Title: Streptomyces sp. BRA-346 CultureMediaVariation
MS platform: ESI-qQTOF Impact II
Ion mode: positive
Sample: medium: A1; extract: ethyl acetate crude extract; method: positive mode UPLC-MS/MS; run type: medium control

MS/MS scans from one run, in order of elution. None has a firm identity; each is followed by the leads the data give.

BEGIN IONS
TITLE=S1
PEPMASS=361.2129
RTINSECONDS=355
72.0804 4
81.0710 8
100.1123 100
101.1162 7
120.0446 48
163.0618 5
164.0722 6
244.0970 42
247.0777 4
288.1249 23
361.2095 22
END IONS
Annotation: By mass alone: 100.1123 C6H14N+, 81.0710 C6H9+. Tentative formulas, best first: C20H29N2O4+ (78% of fragment height). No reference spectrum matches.

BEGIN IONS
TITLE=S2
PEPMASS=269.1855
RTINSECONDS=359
94.0672 6
108.0628 5
121.0764 10 C7H9N2+
122.0840 19 C7H10N2+•
123.0909 6
133.0756 4 C8H9N2+
134.0848 6 C8H10N2+•
135.0915 6 C8H11N2+
147.0934 5
179.1550 9 C11H19N2+ (C3H6O3 lost)
191.1547 7 C12H19N2+ (C2H6O3 lost)
205.1667 7
213.1241 15 C10H17N2O3+ (C4H8 lost)
233.1642 28
251.1754 18 C14H23N2O2+ (H2O lost)
252.1794 5
253.0971 6
269.1855 100 precursor
END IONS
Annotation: C14H25N2O3+; most likely C14H24N2O3 as [M+H]+. No structure assigned. Estimated probability 0.96.

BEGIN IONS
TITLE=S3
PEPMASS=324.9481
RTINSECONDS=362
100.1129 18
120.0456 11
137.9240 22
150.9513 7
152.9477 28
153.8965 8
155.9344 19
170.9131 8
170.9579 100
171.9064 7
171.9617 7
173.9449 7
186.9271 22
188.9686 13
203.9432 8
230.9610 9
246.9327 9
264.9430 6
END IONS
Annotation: Likely inorganic or metal-containing ion. Estimated probability 0.80.

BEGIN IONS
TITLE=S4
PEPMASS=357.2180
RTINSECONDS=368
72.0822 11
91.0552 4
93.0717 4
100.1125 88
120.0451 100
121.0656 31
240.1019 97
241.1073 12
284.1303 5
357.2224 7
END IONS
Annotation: Tentative formulas, best first: C21H29N2O3+ (82% of fragment height). If right, neutral C21H28N2O3, [M+H]+. Under C21H29N2O3+: assigned ions: 284.1303 C17H18NO3+, 240.1019 C15H14NO2+, 121.0656 C8H9O+, 120.0451 C7H6NO+, 100.1125 C6H14N+, 91.0552 C7H7+. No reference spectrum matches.

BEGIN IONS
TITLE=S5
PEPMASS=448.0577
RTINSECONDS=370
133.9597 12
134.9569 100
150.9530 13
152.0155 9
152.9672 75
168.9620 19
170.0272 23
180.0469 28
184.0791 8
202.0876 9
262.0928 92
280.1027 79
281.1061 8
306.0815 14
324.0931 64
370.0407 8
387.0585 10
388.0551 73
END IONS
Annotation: Probably not a sample metabolite as such: iron adduct ion, FeC12H26NO11S+. Estimated probability 0.56.

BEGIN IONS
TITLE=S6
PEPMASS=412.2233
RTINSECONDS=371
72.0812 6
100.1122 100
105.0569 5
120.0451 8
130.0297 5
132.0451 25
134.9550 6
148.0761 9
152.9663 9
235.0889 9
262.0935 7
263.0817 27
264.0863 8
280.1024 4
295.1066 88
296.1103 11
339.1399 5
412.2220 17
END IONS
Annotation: By mass alone: 100.1122 C6H14N+, 72.0812 C4H10N+. Formula: undetermined. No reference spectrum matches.

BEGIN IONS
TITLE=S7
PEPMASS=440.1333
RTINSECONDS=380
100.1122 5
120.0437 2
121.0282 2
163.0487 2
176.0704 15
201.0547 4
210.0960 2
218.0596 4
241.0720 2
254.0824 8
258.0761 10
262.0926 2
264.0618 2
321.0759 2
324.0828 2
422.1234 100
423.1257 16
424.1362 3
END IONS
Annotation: Losses from the precursor: H2O to 422.1234. By mass alone: 100.1122 C6H14N+. Tentative formulas, best first: C21H23NNaO8+ (86% of fragment height); C15H26N3O10S+ (82% of fragment height). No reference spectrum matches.

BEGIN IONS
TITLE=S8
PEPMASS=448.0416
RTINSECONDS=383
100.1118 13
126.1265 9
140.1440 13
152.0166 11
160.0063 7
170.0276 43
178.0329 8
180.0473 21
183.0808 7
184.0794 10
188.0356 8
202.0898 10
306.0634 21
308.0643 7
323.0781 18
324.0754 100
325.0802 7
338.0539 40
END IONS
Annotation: Probably not a sample metabolite as such: iron adduct ion, FeC17H21O9Na+. Estimated probability 0.52.
